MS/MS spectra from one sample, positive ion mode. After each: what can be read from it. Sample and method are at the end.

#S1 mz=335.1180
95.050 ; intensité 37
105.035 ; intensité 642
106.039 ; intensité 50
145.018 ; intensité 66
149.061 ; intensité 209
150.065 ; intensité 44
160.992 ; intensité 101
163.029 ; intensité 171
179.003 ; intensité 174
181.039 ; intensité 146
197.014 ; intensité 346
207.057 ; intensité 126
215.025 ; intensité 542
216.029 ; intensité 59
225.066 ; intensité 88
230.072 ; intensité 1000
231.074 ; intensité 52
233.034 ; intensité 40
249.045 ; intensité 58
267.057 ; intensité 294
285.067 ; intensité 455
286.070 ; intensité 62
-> Tentative formulas, best first: C15H19N4O3S+ (97% of fragment height). Losses from the precursor: C5H8 to 267.057. Retention time: 224 s.

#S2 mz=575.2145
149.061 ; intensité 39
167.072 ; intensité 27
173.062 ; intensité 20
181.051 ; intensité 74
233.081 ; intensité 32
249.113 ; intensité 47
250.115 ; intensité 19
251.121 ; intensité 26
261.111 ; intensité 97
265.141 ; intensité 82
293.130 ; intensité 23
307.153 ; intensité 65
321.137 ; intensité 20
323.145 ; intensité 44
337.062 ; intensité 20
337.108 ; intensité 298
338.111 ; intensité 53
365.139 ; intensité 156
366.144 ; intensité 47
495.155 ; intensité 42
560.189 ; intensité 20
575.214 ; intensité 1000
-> Likely Lyoniside, COc1cc(C2c3c(cc(OC)c(O)c3OC)CC(CO)C2COC2OCC(O)C(O)C2O)cc(OC)c1O or a close isomer (C27H36O12, [M+Na]+). A better scan would help confirm this. Retention time: 197 s.
Candidates for C27H36O12 [M+Na]+, with the chance of each: Lyoniside, COc1cc(C2c3c(cc(OC)c(O)c3OC)CC(CO)C2COC2OCC(O)C(O)C2O)cc(OC)c1O (21%); COc1cc(C2c3c(cc(OC)c(OC4OCC(O)C(O)C4O)c3OC)CC(CO)C2CO)cc(OC)c1O (4%); other (75%)
Fragment ions: 149.061 C9H9O2+; 167.072 C9H11O3+; 173.062 C11H9O2+; 181.051 C9H9O4+; 249.113 C14H17O4+; 321.137 C17H21O6+; 495.155 C23H27O12+ loss of C4H9Na; 575.214 C27H36NaO12+ (precursor)

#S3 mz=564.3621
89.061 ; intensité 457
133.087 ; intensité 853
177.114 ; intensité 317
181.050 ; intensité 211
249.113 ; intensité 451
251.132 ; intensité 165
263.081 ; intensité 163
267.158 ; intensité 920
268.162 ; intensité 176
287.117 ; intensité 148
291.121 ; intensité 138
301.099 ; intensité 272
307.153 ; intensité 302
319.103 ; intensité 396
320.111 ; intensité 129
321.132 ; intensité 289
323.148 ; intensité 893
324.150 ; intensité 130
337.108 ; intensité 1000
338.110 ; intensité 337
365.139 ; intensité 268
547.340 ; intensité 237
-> Likely dodecaethylene glycol, OCCOCCOCCOCCOCCOCCOCCOCCOCCOCCOCCOCCO (C24H50O13, [M+NH4]+). Retention time: 200 s.

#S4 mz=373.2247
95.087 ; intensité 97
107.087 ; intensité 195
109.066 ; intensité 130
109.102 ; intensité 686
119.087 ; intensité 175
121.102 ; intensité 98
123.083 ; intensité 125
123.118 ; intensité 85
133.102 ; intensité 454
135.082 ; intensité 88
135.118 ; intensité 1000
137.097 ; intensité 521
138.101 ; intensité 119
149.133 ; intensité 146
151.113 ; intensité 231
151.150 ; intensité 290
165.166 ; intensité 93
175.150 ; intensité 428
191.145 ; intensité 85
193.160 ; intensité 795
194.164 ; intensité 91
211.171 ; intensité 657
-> Ion C19H33O7+, likely [M+H]+ of C19H32O7; structure open. Class: Fatty Acyls. Retention time: 215 s.
Candidates for C19H32O7 [M+H]+, with the chance of each: CC1=CC(=O)CC(C)(C)C1CCC(C)OC1OC(CO)C(O)C(O)C1O (12%); other (88%)
Fragment ions: 95.087 C7H11+; 107.087 C8H11+; 109.066 C7H9O+; 109.102 C8H13+; 119.087 C9H11+; 121.102 C9H13+; 123.083 C8H11O+; 123.118 C9H15+; 133.102 C10H13+; 135.082 C9H11O+; 135.118 C10H15+; 137.097 C9H13O+; 149.133 C11H17+; 151.113 C10H15O+; 151.150 C11H19+; 165.166 C12H21+; 175.150 C13H19+ loss of C6H14O7; 191.145 C13H19O+ loss of C6H14O6; 193.160 C13H21O+ loss of C6H12O6; 211.171 C13H23O2+ loss of C6H10O5

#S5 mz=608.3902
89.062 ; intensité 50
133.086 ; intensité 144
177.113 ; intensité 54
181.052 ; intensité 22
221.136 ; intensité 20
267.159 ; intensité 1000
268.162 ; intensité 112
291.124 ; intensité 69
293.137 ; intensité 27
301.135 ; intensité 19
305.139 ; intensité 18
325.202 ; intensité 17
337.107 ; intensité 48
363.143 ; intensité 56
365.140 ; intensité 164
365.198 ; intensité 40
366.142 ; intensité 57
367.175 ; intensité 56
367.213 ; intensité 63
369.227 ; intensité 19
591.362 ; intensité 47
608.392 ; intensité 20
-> Tentatively HO-PEG13-OH, OCCOCCOCCOCCOCCOCCOCCOCCOCCOCCOCCOCCOCCO (C26H54O14, [M+NH4]+). Class: Organooxygen compounds. Retention time: 205 s.
Candidates for C26H54O14 [M+NH4]+, with the chance of each: HO-PEG13-OH, OCCOCCOCCOCCOCCOCCOCCOCCOCCOCCOCCOCCOCCO (68%); other (32%)
Fragment ions: 89.062 C4H9O2+; 133.086 C6H13O3+; 177.113 C8H17O4+; 267.159 C15H23O4+; 291.124 C16H19O5+; 591.362 C26H55O14+ loss of NH3; 608.392 C26H58NO14+ (precursor)

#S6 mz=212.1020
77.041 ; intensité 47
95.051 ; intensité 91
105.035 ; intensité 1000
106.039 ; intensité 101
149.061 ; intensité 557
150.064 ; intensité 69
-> Tentatively 2-(2-Hydroxyethoxy)ethyl benzoate, O=C(OCCOCCO)c1ccccc1 (C11H14O4, [M+H]+). Class: Benzene and substituted derivatives. What was isolated is the M+1 isotope of that ion. Retention time: 223 s.

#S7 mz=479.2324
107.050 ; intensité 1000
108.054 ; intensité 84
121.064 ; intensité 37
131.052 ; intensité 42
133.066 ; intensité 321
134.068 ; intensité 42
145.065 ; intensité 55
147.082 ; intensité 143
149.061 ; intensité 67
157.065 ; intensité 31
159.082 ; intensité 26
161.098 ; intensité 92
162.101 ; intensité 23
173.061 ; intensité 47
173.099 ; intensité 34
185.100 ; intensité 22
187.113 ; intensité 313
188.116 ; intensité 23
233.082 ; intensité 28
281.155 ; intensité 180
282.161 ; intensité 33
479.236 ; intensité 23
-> Tentatively OCC1OC(OC(CCc2ccc(O)cc2)CC(O)CCc2ccc(O)cc2)C(O)C(O)C1O or a related isomer (C25H34O9, [M+H]+). Class: Diarylheptanoids. Retention time: 218 s.
Candidates for C25H34O9 [M+H]+, with the chance of each: OCC1OC(OC(CCc2ccc(O)cc2)CC(O)CCc2ccc(O)cc2)C(O)C(O)C1O (32%); OCC1OC(OC(CCc2ccc(O)cc2)C(O)CCCc2ccc(O)cc2)C(O)C(O)C1O (4%); other (64%)
Fragment ions: 107.050 C7H7O+; 133.066 C9H9O+; 145.065 C10H9O+; 147.082 C10H11O+; 149.061 C9H9O2+; 161.098 C11H13O+; 173.061 C11H9O2+; 187.113 C13H15O+; 281.155 C19H21O2+ loss of C6H14O7

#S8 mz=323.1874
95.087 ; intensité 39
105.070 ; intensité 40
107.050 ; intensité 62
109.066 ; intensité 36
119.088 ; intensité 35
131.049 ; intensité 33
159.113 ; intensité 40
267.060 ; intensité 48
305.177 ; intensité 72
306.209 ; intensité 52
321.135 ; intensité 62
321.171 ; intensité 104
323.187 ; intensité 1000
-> Best ion formula, uncertain: C18H27O5+. A better scan would help confirm this. Retention time: 245 s.

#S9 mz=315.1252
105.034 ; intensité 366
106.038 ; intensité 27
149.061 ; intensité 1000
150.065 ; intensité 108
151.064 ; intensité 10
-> Likely Diethylene glycol dibenzoate, O=C(OCCOCCOC(=O)c1ccccc1)c1ccccc1 or a close isomer (C18H18O5, [M+H]+). Retention time: 193 s.
Candidates for C18H18O5 [M+H]+, with the chance of each: Diethylene glycol dibenzoate, O=C(OCCOCCOC(=O)c1ccccc1)c1ccccc1 (48%); other (52%)
Fragment ions: 105.034 C7H5O+; 149.061 C9H9O2+ loss of C9H10O3

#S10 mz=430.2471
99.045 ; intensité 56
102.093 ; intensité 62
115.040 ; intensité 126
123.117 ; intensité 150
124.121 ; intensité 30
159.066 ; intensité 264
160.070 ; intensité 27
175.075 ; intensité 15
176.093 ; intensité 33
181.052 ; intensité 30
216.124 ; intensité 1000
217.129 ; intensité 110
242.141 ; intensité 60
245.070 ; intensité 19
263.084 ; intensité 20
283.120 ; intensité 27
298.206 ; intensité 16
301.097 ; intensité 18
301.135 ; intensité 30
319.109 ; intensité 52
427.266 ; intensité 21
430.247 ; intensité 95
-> Likely COC(=O)CCC(=O)OCCN1C(C)(C)CC(OC(=O)CCC(=O)OC)CC1(C)C (C21H35NO8, [M+H]+). Class: Carboxylic acids and derivatives. Retention time: 206 s.
Candidates for C21H35NO8 [M+H]+, with the chance of each: COC(=O)CCC(=O)OCCN1C(C)(C)CC(OC(=O)CCC(=O)OC)CC1(C)C (78%); other (22%)
Fragment ions: 99.045 C5H7O2+; 102.093 C5H12NO+; 115.040 C5H7O3+ (piece *C(=O)CCC(=O)OC); 123.117 C9H15+; 159.066 C7H11O4+ (piece *CCOC(=O)CCC(=O)OC); 216.124 C10H18NO4+; 242.141 C12H20NO4+ loss of C9H16O4; 430.247 C21H36NO8+ (precursor)

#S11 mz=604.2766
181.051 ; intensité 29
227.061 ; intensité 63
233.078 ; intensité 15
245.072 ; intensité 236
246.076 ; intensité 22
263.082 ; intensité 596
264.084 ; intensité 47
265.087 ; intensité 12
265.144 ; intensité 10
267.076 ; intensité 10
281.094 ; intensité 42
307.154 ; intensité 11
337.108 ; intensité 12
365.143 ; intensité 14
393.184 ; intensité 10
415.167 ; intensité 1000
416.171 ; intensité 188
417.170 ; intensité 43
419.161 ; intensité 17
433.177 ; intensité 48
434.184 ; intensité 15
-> Best ion formula, uncertain: C30H39N5NaO7+. Another ion of the same compound would help confirm this. Retention time: 213 s.

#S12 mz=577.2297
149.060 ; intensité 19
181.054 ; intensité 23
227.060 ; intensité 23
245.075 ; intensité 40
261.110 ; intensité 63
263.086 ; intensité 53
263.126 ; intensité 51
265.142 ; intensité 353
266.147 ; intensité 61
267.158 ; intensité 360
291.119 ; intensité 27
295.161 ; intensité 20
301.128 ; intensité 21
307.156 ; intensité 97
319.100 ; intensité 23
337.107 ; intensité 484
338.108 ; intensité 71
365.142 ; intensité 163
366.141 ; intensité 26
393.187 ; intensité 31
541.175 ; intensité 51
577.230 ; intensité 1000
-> Tentatively Ssioriside, COc1cc(CC(CO)C(COC2OCC(O)C(O)C2O)Cc2cc(OC)c(O)c(OC)c2)cc(OC)c1O or a related isomer (C27H38O12, [M+Na]+). Another ion of the same compound would help confirm this. Retention time: 210 s.
Fragment ions: 149.060 C9H9O2+; 307.156 C17H23O5+; 337.107 C18H18NaO5+; 577.230 C27H38NaO12+ (precursor)

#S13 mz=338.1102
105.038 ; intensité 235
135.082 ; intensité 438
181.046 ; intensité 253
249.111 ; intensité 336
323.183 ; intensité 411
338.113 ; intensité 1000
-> Best ion formula, uncertain: C18H18NaO5+. What was isolated is the M+1 isotope of that ion. Retention time: 188 s.

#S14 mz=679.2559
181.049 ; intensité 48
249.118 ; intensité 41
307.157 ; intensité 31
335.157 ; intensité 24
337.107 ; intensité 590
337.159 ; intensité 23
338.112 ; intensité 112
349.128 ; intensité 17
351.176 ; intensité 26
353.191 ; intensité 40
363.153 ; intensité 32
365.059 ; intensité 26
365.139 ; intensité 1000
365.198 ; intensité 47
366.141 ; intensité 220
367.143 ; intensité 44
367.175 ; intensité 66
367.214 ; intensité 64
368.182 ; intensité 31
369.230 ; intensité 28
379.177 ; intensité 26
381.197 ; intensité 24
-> Best ion formula, uncertain: C38H40NaO10+. Another ion of the same compound would help confirm this. Retention time: 198 s.

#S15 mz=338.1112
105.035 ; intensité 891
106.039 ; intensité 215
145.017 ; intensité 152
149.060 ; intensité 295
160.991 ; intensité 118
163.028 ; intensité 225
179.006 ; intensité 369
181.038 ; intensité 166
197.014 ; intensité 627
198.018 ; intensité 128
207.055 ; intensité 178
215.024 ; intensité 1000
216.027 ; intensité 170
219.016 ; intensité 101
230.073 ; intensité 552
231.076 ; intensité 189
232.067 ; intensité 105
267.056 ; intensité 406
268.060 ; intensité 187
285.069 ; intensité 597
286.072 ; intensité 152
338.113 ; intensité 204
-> Best ion formula, uncertain: C18H18NaO5+. What was isolated is the M+1 isotope of that ion. Retention time: 226 s.

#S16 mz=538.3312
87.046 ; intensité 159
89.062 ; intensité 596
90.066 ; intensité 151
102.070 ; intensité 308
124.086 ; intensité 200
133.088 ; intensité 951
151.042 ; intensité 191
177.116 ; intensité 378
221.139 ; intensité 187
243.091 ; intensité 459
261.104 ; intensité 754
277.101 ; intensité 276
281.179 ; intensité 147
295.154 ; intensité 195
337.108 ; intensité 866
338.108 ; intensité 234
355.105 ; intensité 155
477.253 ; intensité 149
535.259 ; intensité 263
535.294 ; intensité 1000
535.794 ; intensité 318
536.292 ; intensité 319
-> Low-mass fragments fit 89.062 C4H9O2+, 87.046 C4H7O2+. Possible markers: 89.062 (polyethylene glycol unit). Retention time: 240 s.

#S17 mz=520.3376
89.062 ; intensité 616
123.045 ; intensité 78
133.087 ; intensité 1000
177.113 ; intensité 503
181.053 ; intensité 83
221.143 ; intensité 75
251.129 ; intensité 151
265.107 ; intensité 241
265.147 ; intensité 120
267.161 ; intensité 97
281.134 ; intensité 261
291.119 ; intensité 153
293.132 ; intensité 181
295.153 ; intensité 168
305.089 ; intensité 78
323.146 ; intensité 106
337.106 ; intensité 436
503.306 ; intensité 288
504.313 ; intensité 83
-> Tentatively undecaethylene glycol, OCCOCCOCCOCCOCCOCCOCCOCCOCCOCCOCCO (C22H46O12, [M+NH4]+). Class: Organooxygen compounds. Retention time: 194 s.
Candidates for C22H46O12 [M+NH4]+, with the chance of each: undecaethylene glycol, OCCOCCOCCOCCOCCOCCOCCOCCOCCOCCOCCO (57%); CCOC(O)COCCOCCOCCOCCOCCOCCOCCOCCOCCO (3%); other (40%)
Fragment ions: 89.062 C4H9O2+; 123.045 C7H7O2+; 133.087 C6H13O3+; 177.113 C8H17O4+; 251.129 C14H19O4+; 265.107 C14H17O5+; 267.161 C15H23O4+; 503.306 C22H47O12+ loss of NH3

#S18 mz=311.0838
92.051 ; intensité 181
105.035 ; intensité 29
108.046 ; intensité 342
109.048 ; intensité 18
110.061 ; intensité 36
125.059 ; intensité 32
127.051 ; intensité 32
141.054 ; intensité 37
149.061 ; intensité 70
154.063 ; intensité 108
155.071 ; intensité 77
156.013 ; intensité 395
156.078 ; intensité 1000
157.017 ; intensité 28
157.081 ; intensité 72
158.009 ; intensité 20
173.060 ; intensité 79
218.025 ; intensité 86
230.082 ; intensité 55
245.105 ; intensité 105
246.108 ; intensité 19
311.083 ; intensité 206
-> Tentatively Sulfadimethoxine, COc1cc(NS(=O)(=O)c2ccc(N)cc2)nc(OC)n1 or a related isomer (C12H14N4O4S, [M+H]+). A better scan would help confirm this. Retention time: 232 s.
Candidates for C12H14N4O4S [M+H]+, with the chance of each: Sulfadimethoxine, COc1cc(NS(=O)(=O)c2ccc(N)cc2)nc(OC)n1 (20%); Sulfadoxine, COc1ncnc(NS(=O)(=O)c2ccc(N)cc2)c1OC (6%); other (74%)
Fragment ions: 108.046 C6H6NO+; 149.061 C9H9O2+ loss of C3H6N4O2S; 155.071 C8H11O3+ loss of C4H4N4OS; 156.013 C6H6NO2S+ loss of C6H9N3O2; 245.105 C12H13N4O2+ loss of H2O2S; 311.083 C12H15N4O4S+ (precursor)

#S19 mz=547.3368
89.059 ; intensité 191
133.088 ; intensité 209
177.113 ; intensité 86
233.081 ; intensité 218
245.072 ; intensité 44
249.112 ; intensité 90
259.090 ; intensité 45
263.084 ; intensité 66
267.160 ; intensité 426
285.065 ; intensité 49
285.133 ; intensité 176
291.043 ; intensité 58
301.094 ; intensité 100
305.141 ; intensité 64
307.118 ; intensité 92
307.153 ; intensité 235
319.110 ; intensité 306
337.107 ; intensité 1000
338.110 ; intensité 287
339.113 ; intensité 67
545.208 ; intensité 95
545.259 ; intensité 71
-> Ion formula C24H51O13+; adduct and structure open. Some main peaks are unassigned, so the spectrum may be mixed. Retention time: 200 s.

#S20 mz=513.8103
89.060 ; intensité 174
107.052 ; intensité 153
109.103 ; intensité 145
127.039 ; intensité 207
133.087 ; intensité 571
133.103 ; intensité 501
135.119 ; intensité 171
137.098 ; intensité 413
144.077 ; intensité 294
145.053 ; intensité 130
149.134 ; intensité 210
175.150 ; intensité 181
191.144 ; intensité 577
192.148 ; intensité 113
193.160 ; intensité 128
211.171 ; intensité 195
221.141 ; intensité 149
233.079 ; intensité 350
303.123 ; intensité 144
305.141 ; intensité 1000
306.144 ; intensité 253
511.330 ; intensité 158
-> Low-mass fragments fit 149.134 C11H17+, 137.098 C9H13O+, 89.060 C4H9O2+. Possible markers: 89.060 (polyethylene glycol unit). Retention time: 236 s.

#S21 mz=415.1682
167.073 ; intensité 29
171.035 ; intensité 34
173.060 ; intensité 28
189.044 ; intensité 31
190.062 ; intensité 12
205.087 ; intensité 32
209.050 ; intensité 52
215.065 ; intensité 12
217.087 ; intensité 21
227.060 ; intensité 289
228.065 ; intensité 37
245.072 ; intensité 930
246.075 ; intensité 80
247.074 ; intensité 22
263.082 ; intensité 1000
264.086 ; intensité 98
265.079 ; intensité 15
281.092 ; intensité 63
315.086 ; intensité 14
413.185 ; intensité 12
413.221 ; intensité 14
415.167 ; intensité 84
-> Best ion formula, uncertain: C30H23O2+. May be an in-source fragment. Some main peaks are unassigned, so the spectrum may be mixed. Retention time: 212 s.

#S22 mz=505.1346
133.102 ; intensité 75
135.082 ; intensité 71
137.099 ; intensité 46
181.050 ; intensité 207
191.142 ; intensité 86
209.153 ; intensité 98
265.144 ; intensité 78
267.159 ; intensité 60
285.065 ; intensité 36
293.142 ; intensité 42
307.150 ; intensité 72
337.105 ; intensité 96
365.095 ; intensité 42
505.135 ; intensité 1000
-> Tentatively 4-Hydroxy-2-methoxyphenol 1-O-(6-O-syringoyl)glucoside, COc1cc(O)ccc1OC1OC(COC(=O)c2cc(OC)c(O)c(OC)c2)C(O)C(O)C1O or a related isomer (C22H26O12, [M+Na]+). A better scan would help confirm this. Retention time: 198 s.
Candidates for C22H26O12 [M+Na]+, with the chance of each: COc1cc(OC2OC(COC(=O)c3cc(OC)c(O)c(OC)c3)C(O)C(O)C2O)ccc1O (22%); 4-Hydroxy-2-methoxyphenol 1-O-(6-O-syringoyl)glucoside, COc1cc(O)ccc1OC1OC(COC(=O)c2cc(OC)c(O)c(OC)c2)C(O)C(O)C1O (20%); other (58%)
Fragment ions: 133.102 C10H13+; 135.082 C9H11O+; 181.050 C9H9O4+; 293.142 C16H21O5+; 505.135 C22H26NaO12+ (precursor)

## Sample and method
Species: Homo sapiens
Acquired on: maXis
Preparation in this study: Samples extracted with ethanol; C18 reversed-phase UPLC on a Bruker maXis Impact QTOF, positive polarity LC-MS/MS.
Material: skin swab
Method: C18 RP-UPLC maXis Impact positive mode
Clinical group: healthy late preterm infant
MassIVE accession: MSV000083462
